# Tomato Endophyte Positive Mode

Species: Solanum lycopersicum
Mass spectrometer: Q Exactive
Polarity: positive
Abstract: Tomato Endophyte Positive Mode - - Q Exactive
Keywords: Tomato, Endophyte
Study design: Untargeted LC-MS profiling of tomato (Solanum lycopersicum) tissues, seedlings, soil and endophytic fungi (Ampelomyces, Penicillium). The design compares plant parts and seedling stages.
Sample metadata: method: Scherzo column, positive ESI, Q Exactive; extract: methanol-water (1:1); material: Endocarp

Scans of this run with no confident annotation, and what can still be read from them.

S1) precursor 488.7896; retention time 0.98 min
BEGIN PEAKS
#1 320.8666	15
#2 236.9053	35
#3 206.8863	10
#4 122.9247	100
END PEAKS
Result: Likely inorganic or metal-containing ion.

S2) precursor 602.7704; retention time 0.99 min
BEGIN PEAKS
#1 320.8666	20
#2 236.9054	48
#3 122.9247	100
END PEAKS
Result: Likely inorganic or metal-containing ion.

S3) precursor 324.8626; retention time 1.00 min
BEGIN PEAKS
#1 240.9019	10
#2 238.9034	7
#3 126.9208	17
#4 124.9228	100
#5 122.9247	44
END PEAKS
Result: Likely inorganic or metal-containing ion.

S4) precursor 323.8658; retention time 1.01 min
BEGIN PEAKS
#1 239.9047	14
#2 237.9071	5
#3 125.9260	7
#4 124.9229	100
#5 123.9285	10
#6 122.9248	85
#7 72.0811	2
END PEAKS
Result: Likely inorganic or metal-containing ion.

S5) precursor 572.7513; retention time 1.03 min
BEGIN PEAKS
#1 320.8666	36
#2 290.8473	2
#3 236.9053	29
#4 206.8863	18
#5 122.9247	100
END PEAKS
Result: Likely inorganic or metal-containing ion.

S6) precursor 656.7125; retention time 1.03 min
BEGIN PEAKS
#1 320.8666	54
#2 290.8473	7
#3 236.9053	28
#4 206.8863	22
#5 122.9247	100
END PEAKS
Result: Likely inorganic or metal-containing ion.

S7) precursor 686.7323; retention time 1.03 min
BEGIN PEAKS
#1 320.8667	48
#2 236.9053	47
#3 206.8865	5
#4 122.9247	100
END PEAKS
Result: Likely inorganic or metal-containing ion.

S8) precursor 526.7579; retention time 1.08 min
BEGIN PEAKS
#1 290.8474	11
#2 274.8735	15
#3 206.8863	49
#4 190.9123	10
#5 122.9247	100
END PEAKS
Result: Likely inorganic or metal-containing ion.

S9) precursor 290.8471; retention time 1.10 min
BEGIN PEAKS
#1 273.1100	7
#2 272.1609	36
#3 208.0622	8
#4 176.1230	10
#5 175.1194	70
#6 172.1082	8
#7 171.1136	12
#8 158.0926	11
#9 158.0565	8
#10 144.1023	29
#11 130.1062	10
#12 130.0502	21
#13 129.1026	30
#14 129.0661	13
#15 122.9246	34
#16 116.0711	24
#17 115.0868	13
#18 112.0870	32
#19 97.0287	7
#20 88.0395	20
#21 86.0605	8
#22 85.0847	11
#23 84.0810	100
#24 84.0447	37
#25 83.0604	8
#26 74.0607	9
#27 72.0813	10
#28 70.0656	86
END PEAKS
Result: Fragments with one fitting formula: 88.0395 C3H6NO2+, 86.0605 C4H8NO+, 84.0810 C5H10N+, 84.0447 C4H6NO+, 83.0604 C4H7N2+, 74.0607 C3H8NO+, 72.0813 C4H10N+, 70.0656 C4H8N+.

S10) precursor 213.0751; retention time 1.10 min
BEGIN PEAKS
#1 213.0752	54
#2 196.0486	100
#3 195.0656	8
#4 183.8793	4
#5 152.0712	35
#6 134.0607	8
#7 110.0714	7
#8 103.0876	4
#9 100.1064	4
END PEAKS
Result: Ion C9H10N4NaO+, likely [M+Na]+ of C9H10N4O; structure open. This scan alone may not settle the call.
Annotated peaks: m/z 213.0752 precursor; m/z 196.0486 C9H7N3NaO+ (NH3 lost); m/z 134.0607 C8H8NO+ (CH2N3Na lost); m/z 110.0714 C5H8N3+ (C4H2NNaO lost)

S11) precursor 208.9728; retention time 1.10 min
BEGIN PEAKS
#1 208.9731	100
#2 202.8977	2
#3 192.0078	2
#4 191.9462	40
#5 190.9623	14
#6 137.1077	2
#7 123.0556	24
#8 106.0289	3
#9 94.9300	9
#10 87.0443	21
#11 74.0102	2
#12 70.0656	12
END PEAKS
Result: Likely inorganic or metal-containing ion. This scan alone may not settle the call.

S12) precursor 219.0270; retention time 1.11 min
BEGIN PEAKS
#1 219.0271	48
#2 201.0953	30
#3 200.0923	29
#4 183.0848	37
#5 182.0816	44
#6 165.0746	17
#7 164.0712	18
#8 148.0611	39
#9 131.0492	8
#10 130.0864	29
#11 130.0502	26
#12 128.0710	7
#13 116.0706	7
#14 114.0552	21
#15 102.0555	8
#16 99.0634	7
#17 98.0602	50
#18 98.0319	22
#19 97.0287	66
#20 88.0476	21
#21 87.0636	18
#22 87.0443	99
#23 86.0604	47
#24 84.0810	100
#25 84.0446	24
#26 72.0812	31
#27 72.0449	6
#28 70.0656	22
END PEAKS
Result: Fragments with one fitting formula: 130.0502 C5H8NO3+, 114.0552 C5H8NO2+, 102.0555 C4H8NO2+, 97.0287 C5H5O2+, 86.0604 C4H8NO+, 84.0446 C4H6NO+, 72.0449 C3H6NO+, 70.0656 C4H8N+.

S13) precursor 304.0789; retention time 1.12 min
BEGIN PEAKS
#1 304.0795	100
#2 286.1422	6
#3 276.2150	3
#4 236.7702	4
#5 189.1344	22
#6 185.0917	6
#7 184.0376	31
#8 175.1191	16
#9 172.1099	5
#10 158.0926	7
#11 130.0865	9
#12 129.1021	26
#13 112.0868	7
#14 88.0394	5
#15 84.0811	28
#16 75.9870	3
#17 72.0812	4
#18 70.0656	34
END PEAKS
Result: Ion C10H19KNO7+, likely [M+K]+ of C10H19NO7; structure open. This ion alone may not settle the call.
Annotated peaks: m/z 304.0795 precursor; m/z 184.0376 C6H11KNO3+ (C4H8O4 lost); m/z 130.0865 C6H12NO2+ (C4H7KO5 lost); m/z 88.0394 C3H6NO2+; m/z 84.0811 C5H10N+; m/z 72.0812 C4H10N+; m/z 70.0656 C4H8N+

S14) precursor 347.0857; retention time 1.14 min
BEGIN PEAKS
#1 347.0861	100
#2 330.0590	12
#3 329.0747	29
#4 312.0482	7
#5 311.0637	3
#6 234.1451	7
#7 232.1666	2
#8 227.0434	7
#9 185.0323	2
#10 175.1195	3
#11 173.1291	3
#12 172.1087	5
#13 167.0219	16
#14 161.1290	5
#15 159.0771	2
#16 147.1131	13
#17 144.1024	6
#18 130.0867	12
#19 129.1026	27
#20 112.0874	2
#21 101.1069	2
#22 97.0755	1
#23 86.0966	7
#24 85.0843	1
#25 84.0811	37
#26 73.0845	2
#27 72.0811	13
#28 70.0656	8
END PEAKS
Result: Tentatively NC(=O)CCC(NCC(=O)C(O)C(O)C(O)CO)C(=O)O or a related isomer (C11H20N2O8, [M+K]+). Likely class: Carboxylic acids and derivatives. This ion alone may not settle the call.
Annotated peaks: m/z 347.0861 precursor; m/z 330.0590 C11H17KNO8+ (NH3 lost); m/z 329.0747 C11H18KN2O7+ (H2O lost); m/z 312.0482 C11H15KNO7+ (H2O + NH3 lost); m/z 311.0637 C11H16KN2O6+ (2 H2O lost); m/z 227.0434 C7H12KN2O4+ (C4H8O4 lost); m/z 185.0323 C5H10KN2O3+ (C6H10O5 lost); m/z 173.1291 C8H17N2O2+ (C3H3KO6 lost); m/z 167.0219 C5H8KN2O2+ (C6H12O6 lost); m/z 161.1290 C7H17N2O2+ (C4H3KO6 lost); m/z 159.0771 C6H11N2O3+ (C5H9KO5 lost); m/z 147.1131 C6H15N2O2+ (C5H5KO6 lost); m/z 144.1024 C7H14NO2+; m/z 130.0867 C6H12NO2+; m/z 129.1026 C6H13N2O+; m/z 101.1069 C5H13N2+; m/z 86.0966 C5H12N+; m/z 84.0811 C5H10N+; m/z 72.0811 C4H10N+; m/z 70.0656 C4H8N+

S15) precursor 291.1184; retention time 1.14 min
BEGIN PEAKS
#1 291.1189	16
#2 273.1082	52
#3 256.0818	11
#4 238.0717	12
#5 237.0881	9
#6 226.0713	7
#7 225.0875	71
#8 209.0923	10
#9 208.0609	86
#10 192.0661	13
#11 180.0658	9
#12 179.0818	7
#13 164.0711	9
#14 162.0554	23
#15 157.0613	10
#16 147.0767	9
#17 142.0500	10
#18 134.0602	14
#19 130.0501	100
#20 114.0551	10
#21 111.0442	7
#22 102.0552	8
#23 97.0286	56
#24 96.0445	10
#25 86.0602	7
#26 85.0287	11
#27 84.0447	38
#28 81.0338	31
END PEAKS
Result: Ion C11H19N2O7+, likely [M+H]+ of C11H18N2O7; structure open. Likely class: Carboxylic acids and derivatives.
Annotated peaks: m/z 291.1189 precursor; m/z 273.1082 C11H17N2O6+ (H2O lost); m/z 256.0818 C11H14NO6+ (H2O + NH3 lost); m/z 238.0717 C11H12NO5+ (2 H2O + NH3 lost); m/z 237.0881 C11H13N2O4+ (3 H2O lost); m/z 226.0713 C10H12NO5+ (CH7NO2 lost); m/z 225.0875 C10H13N2O4+ (CH6O3 lost); m/z 209.0923 C10H13N2O3+ (CH6O4 lost); m/z 208.0609 C10H10NO4+ (CH9NO3 lost); m/z 192.0661 C10H10NO3+ (CH9NO4 lost); m/z 180.0658 C9H10NO3+ (C2H9NO4 lost); m/z 179.0818 C9H11N2O2+ (C2H8O5 lost); m/z 164.0711 C9H10NO2+ (C2H9NO5 lost); m/z 162.0554 C9H8NO2+ (C2H11NO5 lost); m/z 157.0613 C6H9N2O3+ (C5H10O4 lost); m/z 147.0767 C5H11N2O3+ (C6H8O4 lost); m/z 142.0500 C6H8NO3+ (C5H11NO4 lost); m/z 134.0602 C8H8NO+ (C3H11NO6 lost); m/z 130.0501 C5H8NO3+ (C6H11NO4 lost); m/z 114.0551 C5H8NO2+ (C6H11NO5 lost); m/z 111.0442 C6H7O2+ (C5H12N2O5 lost); m/z 102.0552 C4H8NO2+ (C7H11NO5 lost); m/z 97.0286 C5H5O2+ (C6H14N2O5 lost); m/z 96.0445 C5H6NO+ (C6H13NO6 lost); m/z 86.0602 C4H8NO+; m/z 85.0287 C4H5O2+; m/z 84.0447 C4H6NO+; m/z 81.0338 C5H5O+
Possible structures (probability): 0.25 Chrysopine, NC(=O)CCC1NCC2(OCC(O)C(O)C2O)OC1=O as [M+H]+; 0.21 NC(=O)CCC(NCC(=O)C(O)C(O)C(O)CO)C(=O)O as [M+H-H2O]+; 0.54 not listed

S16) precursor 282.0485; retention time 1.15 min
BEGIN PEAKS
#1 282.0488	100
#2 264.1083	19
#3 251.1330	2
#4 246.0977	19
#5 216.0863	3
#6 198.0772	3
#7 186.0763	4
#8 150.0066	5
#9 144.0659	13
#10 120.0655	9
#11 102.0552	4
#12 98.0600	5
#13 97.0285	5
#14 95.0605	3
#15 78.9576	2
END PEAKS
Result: Precursor loses C5H8O4 to 150.0066. Fragments with one fitting formula: 144.0659 C6H10NO3+, 120.0655 C4H10NO3+, 102.0552 C4H8NO2+, 98.0600 C5H8NO+, 97.0285 C5H5O2+, 95.0605 C5H7N2+.

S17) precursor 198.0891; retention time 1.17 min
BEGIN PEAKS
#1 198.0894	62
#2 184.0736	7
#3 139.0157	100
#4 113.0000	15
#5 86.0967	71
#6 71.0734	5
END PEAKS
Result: The ion is C6H17NO4P+.
Annotated peaks: m/z 198.0894 precursor; m/z 184.0736 C5H15NO4P+ (CH2 lost); m/z 139.0157 C3H8O4P+ (C3H9N lost); m/z 113.0000 CH6O4P+ (C5H11N lost); m/z 86.0967 C5H12N+ (CH5O4P lost)
Possible structures for C6H16NO4P [M+H]+ (probability): 0.30 2-[hydroxy(methoxy)phosphoryl]oxyethyl-trimethylazanium, COP(=O)([O-])OCC[N+](C)(C)C; 0.70 not listed

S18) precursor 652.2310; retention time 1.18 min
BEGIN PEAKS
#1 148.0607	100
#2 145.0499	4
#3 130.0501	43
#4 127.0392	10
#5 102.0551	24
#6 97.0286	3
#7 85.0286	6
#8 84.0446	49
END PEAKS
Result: Fragments with one fitting formula: 130.0501 C5H8NO3+, 127.0392 C6H7O3+, 102.0551 C4H8NO2+, 85.0286 C4H5O2+, 84.0446 C4H6NO+.

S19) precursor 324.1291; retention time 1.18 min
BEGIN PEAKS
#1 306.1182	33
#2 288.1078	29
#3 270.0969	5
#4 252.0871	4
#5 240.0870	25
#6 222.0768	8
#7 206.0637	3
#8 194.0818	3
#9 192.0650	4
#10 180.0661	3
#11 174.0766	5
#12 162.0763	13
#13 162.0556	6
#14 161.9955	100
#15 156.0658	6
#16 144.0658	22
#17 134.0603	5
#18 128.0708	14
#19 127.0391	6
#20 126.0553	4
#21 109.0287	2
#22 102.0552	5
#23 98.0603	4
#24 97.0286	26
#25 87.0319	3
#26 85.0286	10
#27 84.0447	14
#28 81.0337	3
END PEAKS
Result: Ion C12H22NO9+, likely [M+H]+ of C12H21NO9; structure open.
Annotated peaks: m/z 306.1182 C12H20NO8+ (H2O lost); m/z 288.1078 C12H18NO7+ (2 H2O lost); m/z 270.0969 C12H16NO6+ (3 H2O lost); m/z 252.0871 C12H14NO5+ (H8O4 lost); m/z 240.0870 C11H14NO5+ (CH8O4 lost); m/z 222.0768 C11H12NO4+ (CH10O5 lost); m/z 174.0766 C7H12NO4+ (C5H10O5 lost); m/z 162.0763 C6H12NO4+ (C6H10O5 lost); m/z 162.0556 C9H8NO2+ (C3H14O7 lost); m/z 156.0658 C7H10NO3+ (C5H12O6 lost); m/z 144.0658 C6H10NO3+ (C6H12O6 lost); m/z 134.0603 C8H8NO+ (C4H14O8 lost); m/z 128.0708 C6H10NO2+ (C6H12O7 lost); m/z 127.0391 C6H7O3+ (C6H15NO6 lost); m/z 126.0553 C6H8NO2+ (C6H14O7 lost); m/z 102.0552 C4H8NO2+; m/z 97.0286 C5H5O2+; m/z 85.0286 C4H5O2+; m/z 84.0447 C4H6NO+
